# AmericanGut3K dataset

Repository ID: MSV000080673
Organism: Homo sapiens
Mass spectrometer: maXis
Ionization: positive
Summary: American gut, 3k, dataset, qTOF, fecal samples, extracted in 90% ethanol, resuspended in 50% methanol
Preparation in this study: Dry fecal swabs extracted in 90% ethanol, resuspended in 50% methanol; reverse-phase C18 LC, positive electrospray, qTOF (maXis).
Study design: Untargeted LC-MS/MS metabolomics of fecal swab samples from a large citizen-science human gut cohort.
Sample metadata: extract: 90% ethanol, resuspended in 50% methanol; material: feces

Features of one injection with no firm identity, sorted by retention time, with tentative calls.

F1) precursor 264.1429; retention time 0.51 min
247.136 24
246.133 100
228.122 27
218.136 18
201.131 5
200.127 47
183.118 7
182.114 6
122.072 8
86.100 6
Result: Likely formula C11H21NO6 ([M+H]+, ion C11H22NO6+). Class: Carboxylic acids and derivatives. This scan alone may not settle the call. (p = 0.92).
Peak assignments: m/z 200.127 C10H18NO3+ loss of CH2O2 + H2O; m/z 228.122 C11H18NO4+ loss of 2 H2O; m/z 246.133 C11H20NO5+ loss of H2O
Structure candidates for C11H21NO6 [M+H]+, most likely first: CC(C)CC(NCC(=O)C(O)C(O)CO)C(=O)O (0.17); CC(C)CC(NCC1(O)OCC(O)C1O)C(=O)O (in silico) (0.05); other (0.78)

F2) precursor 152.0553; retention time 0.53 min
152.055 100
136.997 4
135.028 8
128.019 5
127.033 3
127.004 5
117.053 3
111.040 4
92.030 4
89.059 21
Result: Ion formula probably C4H10NO5+.

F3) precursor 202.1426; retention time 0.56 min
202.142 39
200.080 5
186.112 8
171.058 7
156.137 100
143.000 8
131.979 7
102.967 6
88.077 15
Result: Ion formula probably C10H20NO3+. (p = 0.70).
Peak assignments: m/z 156.137 C9H18NO+ loss of CH2O2; m/z 186.112 C9H16NO3+ loss of CH4; m/z 202.142 C10H20NO3+ precursor

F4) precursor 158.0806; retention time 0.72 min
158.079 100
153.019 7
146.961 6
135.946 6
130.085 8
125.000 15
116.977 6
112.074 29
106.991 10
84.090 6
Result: Composition C7H12NO3+; not identified further.

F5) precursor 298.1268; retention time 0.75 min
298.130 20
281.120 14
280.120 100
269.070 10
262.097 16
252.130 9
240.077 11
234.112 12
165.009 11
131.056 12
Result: Composition C14H20NO6+; not identified further. This scan alone may not settle the call.

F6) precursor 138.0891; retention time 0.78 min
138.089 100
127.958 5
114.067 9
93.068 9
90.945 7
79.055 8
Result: Ion formula probably C6H13NNaO+.

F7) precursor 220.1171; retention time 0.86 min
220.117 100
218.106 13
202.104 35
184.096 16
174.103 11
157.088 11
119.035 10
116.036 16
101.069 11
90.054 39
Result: Likely formula C9H17NO5 ([M+H]+, ion C9H18NO5+).

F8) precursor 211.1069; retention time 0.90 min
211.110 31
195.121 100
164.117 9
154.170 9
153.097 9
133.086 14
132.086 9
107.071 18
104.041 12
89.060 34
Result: Fragments with one fitting formula: 133.086 C6H13O3+, 107.071 C4H11O3+, 89.060 C4H9O2+. Often a marker: 89.060 (polyethylene glycol unit); isomers are possible.

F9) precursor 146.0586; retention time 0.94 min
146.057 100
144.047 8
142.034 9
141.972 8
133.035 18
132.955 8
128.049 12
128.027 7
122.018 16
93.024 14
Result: Losses from the precursor: H2O to 128.049. Fragments with one fitting formula: 128.049 C9H6N+.

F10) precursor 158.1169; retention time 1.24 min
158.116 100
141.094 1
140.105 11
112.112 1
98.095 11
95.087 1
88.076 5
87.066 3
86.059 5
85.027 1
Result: Likely formula C8H15NO2 ([M+H]+, ion C8H16NO2+). This scan alone may not settle the call. (p = 0.81).
Peak assignments: m/z 85.027 C4H5O2+ loss of C4H11N; m/z 86.059 C4H8NO+ loss of C4H8O; m/z 88.076 C4H10NO+ loss of C4H6O; m/z 98.095 C6H12N+ loss of C2H4O2; m/z 112.112 C7H14N+ loss of CH2O2; m/z 158.116 C8H16NO2+ precursor

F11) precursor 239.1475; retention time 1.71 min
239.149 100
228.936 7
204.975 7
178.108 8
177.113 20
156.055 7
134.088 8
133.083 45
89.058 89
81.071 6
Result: Composition C10H23O6+; not identified further. This scan alone may not settle the call.

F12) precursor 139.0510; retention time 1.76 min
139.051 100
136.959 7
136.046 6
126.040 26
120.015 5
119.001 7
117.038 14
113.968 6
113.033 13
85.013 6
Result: Ion formula probably C6H7N2O2+. This scan alone may not settle the call.

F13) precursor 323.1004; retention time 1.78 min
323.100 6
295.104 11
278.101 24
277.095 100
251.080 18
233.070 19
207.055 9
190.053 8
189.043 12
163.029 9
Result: Ion formula probably C18H15N2O4+. This scan alone may not settle the call.

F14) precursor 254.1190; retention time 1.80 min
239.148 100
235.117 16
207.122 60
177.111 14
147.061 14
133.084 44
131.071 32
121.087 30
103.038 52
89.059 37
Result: Fragments with one fitting formula: 121.087 C5H13O3+, 89.059 C4H9O2+. Often a marker: 89.059 (polyethylene glycol unit); isomers are possible.

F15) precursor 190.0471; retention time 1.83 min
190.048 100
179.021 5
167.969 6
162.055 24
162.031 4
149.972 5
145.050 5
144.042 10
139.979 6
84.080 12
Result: Losses from the precursor: CH2O2 to 144.042.

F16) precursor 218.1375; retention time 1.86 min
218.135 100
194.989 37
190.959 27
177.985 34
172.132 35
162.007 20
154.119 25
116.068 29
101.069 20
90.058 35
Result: Composition C10H20NO4+; not identified further. This scan alone may not settle the call.

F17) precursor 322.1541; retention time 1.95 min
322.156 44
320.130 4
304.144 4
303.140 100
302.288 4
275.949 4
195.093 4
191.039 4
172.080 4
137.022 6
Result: Ion formula probably C19H20N3O2+. This scan alone may not settle the call.

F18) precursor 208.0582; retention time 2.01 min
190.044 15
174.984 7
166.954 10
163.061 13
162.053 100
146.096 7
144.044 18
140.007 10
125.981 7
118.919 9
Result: Losses from the precursor: CH2O2 to 162.053.

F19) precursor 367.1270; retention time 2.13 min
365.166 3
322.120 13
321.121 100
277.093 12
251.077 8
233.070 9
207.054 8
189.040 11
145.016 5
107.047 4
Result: Likely formula C20H18N2O5 ([M+H]+, ion C20H19N2O5+). This scan alone may not settle the call. (p = 0.73).
Peak assignments: m/z 207.054 C13H7N2O+; m/z 233.070 C15H9N2O+; m/z 277.093 C14H15NO5+•; m/z 321.121 C19H17N2O3+ loss of CH2O2

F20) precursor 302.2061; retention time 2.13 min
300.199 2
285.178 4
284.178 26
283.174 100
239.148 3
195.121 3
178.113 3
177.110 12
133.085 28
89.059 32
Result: Probably not a sample metabolite as such: magnesium adduct ion, MgC16H31O2Na+. (p = 0.53)

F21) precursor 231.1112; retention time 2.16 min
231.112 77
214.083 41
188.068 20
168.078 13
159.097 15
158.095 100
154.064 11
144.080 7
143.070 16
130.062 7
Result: Ion formula probably C13H15N2O2+. This scan alone may not settle the call.

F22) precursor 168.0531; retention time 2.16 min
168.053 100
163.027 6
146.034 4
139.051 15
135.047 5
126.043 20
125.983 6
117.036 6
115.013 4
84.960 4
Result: Losses from the precursor: C2H2O to 126.043.

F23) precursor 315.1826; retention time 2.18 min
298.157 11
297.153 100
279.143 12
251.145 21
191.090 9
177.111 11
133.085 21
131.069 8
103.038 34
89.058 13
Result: Probably not a sample metabolite as such: magnesium adduct ion, MgC15H31O3S+. (p = 0.50)

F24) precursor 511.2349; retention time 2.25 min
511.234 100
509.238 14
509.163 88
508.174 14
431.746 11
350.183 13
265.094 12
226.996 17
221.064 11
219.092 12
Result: Ion formula probably C20H40NaO13+. Another ion of the same compound would help confirm this.

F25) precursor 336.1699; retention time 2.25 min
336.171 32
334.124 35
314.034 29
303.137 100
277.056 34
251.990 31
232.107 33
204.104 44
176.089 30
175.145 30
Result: Ion formula probably C20H22N3O2+.

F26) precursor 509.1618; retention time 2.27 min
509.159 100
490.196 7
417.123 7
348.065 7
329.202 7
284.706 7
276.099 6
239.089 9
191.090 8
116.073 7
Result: Ion formula probably C22H30NaO12+. This scan alone may not settle the call.

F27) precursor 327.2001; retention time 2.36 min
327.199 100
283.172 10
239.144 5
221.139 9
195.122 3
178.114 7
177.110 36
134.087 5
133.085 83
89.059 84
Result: [M+H]+ of C14H30O8; best candidate, uncertain: heptaethylene glycol, OCCOCCOCCOCCOCCOCCOCCO. This scan alone may not settle the call. (p = 0.53).
Peak assignments: m/z 89.059 C4H9O2+; m/z 133.085 C6H13O3+; m/z 221.139 C10H21O5+; m/z 327.199 C14H31O8+ precursor
Structure candidates for C14H30O8 [M+H]+, most likely first: heptaethylene glycol, OCCOCCOCCOCCOCCOCCOCCO (0.53); other (0.47)

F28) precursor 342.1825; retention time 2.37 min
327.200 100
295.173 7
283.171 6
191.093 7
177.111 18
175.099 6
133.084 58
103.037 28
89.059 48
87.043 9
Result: Probably not a sample metabolite as such: magnesium adduct ion, MgC18H28N3S+. (p = 0.64)

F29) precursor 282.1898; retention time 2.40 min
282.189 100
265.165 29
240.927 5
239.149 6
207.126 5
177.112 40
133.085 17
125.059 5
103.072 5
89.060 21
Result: Ion formula probably C12H28NO6+. This scan alone may not settle the call. (p = 0.89).
Peak assignments: m/z 89.060 C4H9O2+; m/z 125.059 C7H9O2+; m/z 133.085 C6H13O3+; m/z 239.149 C10H23O6+ loss of C2H5N; m/z 265.165 C12H25O6+ loss of NH3; m/z 282.189 C12H28NO6+ precursor
Structure candidates, most likely first: 18-Crown-6, C1COCCOCCOCCOCCOCCO1 as [M+NH4]+ (0.30); NCCOCCOCCOCCOCCOCCO as [M+H]+ (0.03); other (0.67)

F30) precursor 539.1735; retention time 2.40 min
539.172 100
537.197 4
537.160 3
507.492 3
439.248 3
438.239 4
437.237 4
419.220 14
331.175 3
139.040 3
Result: Ion formula probably C23H32NaO13+.
